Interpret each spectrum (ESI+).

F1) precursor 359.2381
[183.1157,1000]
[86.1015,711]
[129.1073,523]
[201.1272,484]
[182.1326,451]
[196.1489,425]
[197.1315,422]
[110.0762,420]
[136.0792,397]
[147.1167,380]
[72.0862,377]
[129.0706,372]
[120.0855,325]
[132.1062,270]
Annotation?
No annotation. Observed at 183 s.

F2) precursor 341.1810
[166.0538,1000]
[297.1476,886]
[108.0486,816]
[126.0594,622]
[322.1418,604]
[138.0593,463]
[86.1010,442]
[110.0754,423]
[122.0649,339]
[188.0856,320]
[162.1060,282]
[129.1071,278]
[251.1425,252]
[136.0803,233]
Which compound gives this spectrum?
No confident match or formula. Observed at 187 s.

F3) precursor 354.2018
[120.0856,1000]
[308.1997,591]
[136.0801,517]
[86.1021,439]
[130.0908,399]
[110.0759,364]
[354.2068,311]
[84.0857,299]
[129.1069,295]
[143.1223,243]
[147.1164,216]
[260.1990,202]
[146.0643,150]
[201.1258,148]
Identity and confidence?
Best ion formula, uncertain: C15H29N3NaO5+. This ion alone may not settle the call. Some main peaks are unassigned, so the spectrum may be mixed. Observed at 188 s.

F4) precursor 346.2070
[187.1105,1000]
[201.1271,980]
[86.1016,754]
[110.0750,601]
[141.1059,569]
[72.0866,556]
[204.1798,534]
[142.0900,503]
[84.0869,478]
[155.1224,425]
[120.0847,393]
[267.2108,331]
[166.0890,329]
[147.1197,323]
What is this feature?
Not annotated. Observed at 189 s.

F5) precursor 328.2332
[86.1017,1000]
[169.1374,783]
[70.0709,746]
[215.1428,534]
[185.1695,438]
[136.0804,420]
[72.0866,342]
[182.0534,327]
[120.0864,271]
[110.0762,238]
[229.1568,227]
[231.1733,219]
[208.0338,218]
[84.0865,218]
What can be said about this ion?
Best ion formula, uncertain: C14H34NO7+. The call may need more than this one scan. Some main peaks are unassigned, so the spectrum may be mixed. Observed at 195 s.

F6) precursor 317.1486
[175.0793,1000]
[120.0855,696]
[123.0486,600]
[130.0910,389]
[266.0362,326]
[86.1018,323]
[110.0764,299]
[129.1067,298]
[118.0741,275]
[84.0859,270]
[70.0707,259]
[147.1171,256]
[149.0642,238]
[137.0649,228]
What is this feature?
Best ion formula, uncertain: C15H22N2NaO4+. This ion alone may not settle the call. Some main peaks are unassigned, so the spectrum may be mixed. Observed at 196 s.

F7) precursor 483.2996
[185.0954,1000]
[481.2632,858]
[120.0852,791]
[296.1263,729]
[197.1319,724] "C15H17+"
[136.0799,716]
[294.1838,707] "C15H24N3O3+"
[86.1017,684]
[110.0758,679]
[213.0906,658]
[246.1839,521] "C11H24N3O3+"
[147.1168,511] "C11H15+"
[70.0713,470]
[187.1491,469] "C14H19+"
What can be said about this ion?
Best ion formula, uncertain: C27H39N4O4+. This ion alone may not settle the call. Confidence 0.75. Observed at 211 s.

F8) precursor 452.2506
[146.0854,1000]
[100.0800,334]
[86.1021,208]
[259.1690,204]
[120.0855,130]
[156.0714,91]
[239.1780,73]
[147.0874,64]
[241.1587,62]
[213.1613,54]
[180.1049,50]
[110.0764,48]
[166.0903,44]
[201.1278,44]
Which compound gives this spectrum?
Best ion formula, uncertain: C20H38NO10+. The call may need more than this one scan. Some main peaks are unassigned, so the spectrum may be mixed. Observed at 220 s.

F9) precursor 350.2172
[120.0847,1000] "C5H14NS+"
[86.1013,501]
[157.1372,397]
[249.1037,132]
[188.0764,130] "C8H14NO2S+"
[191.1232,92]
[132.1066,91]
[110.0767,80]
[166.0910,80] "C6H16NO2S+"
[136.0791,71] "C5H14NOS+"
[84.0859,70]
[130.0704,68] "C6H12NS+"
[103.0572,67] "C5H11S+"
[137.0657,65]
Annotation?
Best ion formula, uncertain: C20H32NO2S+. This scan alone may not settle the call. Confidence 0.74. Observed at 224 s.

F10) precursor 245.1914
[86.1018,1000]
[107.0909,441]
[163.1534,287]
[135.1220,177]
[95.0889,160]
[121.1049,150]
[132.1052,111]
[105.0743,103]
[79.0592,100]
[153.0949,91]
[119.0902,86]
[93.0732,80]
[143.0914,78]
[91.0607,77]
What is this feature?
Best ion formula, uncertain: C17H25O+. May be an in-source fragment. Some main peaks are unassigned, so the spectrum may be mixed. Observed at 225 s.

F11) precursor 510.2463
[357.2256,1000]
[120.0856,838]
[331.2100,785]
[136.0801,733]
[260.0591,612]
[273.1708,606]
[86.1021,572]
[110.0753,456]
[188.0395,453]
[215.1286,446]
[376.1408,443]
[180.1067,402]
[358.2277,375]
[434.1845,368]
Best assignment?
No confident match or formula. Observed at 237 s.

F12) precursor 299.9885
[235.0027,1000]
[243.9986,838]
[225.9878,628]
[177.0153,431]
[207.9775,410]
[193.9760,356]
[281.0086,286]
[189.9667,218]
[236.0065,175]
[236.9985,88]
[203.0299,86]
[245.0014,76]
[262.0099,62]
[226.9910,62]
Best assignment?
Likely metal adduct ion. Confidence 0.70. Observed at 241 s.

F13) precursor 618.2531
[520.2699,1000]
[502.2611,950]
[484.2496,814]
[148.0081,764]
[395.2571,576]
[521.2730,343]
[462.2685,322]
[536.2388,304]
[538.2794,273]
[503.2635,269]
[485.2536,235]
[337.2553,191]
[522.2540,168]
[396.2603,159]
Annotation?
Best ion formula, uncertain: C26H46NNaO10PS+. Confidence 0.56. Observed at 254 s.
Possible structures for C26H46NO10PS [M+Na]+ (probability): CC(CCC(=O)NCCS(=O)(=O)O)C1CCC2C3C(O)CC4CC(OP(=O)(O)O)CCC4(C)C3CC(O)C12C: 0.17 | something else: 0.83

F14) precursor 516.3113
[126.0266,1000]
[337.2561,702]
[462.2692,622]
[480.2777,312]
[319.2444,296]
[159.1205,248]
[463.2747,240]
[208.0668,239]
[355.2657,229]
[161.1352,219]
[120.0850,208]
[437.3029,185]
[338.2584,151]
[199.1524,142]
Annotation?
Candidate ion formulas, none certain: C25H46N3O6S+ (83% of fragment height). Observed at 260 s.

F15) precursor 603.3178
[313.1795,1000]
[341.1734,261] "C16H25N2O6+"
[263.1420,259] "C14H19N2O3+"
[314.1823,198]
[227.1069,192] "C15H15O2+"
[200.0952,187]
[180.1061,122]
[228.0912,118]
[116.0750,114]
[295.1674,82] "C15H23N2O4+"
[120.0857,76]
[488.2377,66] "C32H30N3O2+"
[257.1678,65] "C16H21N2O+"
[269.1524,62] "C13H21N2O4+"
Identity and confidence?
Best ion formula, uncertain: C34H43N4O6+. This scan alone may not settle the call. Confidence 0.72. Observed at 279 s.

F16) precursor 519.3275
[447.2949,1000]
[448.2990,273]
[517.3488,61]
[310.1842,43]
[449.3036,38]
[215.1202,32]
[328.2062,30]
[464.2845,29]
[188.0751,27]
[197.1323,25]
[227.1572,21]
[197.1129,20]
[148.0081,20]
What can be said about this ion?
Candidate ion formulas, none certain: C29H47N2O4S+ (86% of fragment height). Observed at 311 s.

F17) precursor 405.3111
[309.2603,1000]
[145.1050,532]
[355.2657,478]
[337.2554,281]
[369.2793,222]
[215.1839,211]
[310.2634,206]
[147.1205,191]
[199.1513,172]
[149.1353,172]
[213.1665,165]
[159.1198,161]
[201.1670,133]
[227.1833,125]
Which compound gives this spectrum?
Best ion formula, uncertain: C27H42NaO+. This ion alone may not settle the call. Some main peaks are unassigned, so the spectrum may be mixed. Observed at 407 s.

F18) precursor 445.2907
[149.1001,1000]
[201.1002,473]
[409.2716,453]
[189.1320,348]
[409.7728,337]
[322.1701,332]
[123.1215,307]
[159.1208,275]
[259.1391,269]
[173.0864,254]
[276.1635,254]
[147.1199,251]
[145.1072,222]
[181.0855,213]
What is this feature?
Neutral losses: 2 H2O to 409.2716. Observed at 417 s.

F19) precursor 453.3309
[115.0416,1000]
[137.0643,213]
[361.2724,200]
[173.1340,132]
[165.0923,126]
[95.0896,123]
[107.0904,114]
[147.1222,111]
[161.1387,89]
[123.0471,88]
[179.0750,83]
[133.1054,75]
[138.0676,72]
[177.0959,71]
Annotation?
Unknown. Observed at 419 s.

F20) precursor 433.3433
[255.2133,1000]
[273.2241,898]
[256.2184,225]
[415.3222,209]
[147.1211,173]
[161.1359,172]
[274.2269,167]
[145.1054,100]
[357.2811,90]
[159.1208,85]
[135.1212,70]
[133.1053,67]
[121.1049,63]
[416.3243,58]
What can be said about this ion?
Candidate ion formulas, none certain: C26H45N2O3+ (45% of fragment height). Observed at 432 s.

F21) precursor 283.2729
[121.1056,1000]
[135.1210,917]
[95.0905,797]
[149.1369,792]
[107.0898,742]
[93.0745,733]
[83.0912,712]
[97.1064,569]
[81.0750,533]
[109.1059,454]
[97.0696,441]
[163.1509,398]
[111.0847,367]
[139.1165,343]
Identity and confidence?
Best ion formula, uncertain: C17H35N2O+. The call may need more than this one scan. Some main peaks are unassigned, so the spectrum may be mixed. Observed at 439 s.

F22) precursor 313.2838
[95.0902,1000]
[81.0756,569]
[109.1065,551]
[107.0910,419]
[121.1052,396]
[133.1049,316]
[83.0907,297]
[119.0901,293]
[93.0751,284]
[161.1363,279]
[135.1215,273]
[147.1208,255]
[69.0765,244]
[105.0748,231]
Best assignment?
Best ion formula, uncertain: C18H37N2O2+. This scan alone may not settle the call. Some main peaks are unassigned, so the spectrum may be mixed. Observed at 467 s.

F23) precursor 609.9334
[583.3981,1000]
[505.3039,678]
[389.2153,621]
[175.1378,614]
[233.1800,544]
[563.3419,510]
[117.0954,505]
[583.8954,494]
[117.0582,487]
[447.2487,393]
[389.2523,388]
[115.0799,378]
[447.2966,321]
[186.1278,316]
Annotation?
Unknown. Observed at 488 s.

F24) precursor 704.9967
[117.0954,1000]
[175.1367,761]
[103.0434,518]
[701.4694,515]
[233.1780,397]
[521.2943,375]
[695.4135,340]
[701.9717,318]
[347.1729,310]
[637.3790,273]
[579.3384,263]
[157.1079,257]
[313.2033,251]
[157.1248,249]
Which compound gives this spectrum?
Candidate ion formulas, none certain: C19H22BrF3KN4O14+ (58% of fragment height). Observed at 494 s.

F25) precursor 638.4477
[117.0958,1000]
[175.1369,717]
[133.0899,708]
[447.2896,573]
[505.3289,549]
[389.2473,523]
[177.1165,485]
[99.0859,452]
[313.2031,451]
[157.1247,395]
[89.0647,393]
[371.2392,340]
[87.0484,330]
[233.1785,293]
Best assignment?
Unknown. Observed at 528 s.

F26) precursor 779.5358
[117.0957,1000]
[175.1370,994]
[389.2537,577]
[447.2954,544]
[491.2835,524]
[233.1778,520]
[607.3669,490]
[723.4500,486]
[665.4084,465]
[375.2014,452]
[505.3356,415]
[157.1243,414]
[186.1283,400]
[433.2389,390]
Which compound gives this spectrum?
No confident match or formula. Observed at 539 s.

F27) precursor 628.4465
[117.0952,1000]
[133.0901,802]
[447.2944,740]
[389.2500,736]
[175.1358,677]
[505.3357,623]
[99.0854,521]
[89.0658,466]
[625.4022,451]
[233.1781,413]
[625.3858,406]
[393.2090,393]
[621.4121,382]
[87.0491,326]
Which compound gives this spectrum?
Likely siloxane background ion. This scan alone may not settle the call. Confidence 0.93. Observed at 542 s.

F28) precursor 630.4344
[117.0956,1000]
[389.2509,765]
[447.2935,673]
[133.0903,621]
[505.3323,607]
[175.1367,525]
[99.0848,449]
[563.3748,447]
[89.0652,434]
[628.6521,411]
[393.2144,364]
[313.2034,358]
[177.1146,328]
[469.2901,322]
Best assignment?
Likely siloxane background ion. This scan alone may not settle the call. Confidence 0.93. Observed at 543 s.

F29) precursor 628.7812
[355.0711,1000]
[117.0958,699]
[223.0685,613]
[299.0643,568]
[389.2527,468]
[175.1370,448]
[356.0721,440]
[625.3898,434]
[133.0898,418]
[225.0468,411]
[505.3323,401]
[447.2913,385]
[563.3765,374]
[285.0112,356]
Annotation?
Likely siloxane background ion. This scan alone may not settle the call. Confidence 0.93. Observed at 544 s.

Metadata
Organism: Mus musculus
MS platform: impact
Latitude and longitude as deposited: 32.84 N, 117.26 W
Treatment: uninfected control
Health: healthy
Material: feces
Extract: 50% methanol
Time: day 90 post-infection
Method: LC-MS C18 positive ESI, maXis Impact
Infection phase: post
Keywords: Chagas, fecal, Trypanosoma cruzi
MassIVE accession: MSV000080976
